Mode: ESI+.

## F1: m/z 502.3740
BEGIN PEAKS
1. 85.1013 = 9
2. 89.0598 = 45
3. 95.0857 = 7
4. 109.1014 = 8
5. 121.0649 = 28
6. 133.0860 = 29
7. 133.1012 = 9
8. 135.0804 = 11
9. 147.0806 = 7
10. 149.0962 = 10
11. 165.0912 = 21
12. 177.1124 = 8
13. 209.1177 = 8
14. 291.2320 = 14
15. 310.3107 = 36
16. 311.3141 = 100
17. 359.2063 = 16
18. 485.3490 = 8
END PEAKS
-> The ion is C27H52NO7+. Estimated probability 0.93. RT 10.8 min.
Annotated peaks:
  485.3490: C27H49O7+ (NH3 lost)
  359.2063: C18H31O7+ (C9H21N lost)
  310.3107: C20H40NO+ (C7H12O6 lost)
  209.1177: C12H17O3+
  165.0912: C10H13O2+
  149.0962: C10H13O+
  147.0806: C10H11O+
  135.0804: C9H11O+
  133.1012: C10H13+
  121.0649: C8H9O+
  109.1014: C8H13+
  95.0857: C7H11+
  85.1013: C6H13+

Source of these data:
Source given for the study: environmental samples
Acquired on: Q Exactive
Sample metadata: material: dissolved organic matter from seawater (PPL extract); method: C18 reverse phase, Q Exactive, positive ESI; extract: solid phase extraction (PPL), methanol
Project: Lab ETNP 2017 and 2018
Tags: DOM, marine metabolomes
Accession: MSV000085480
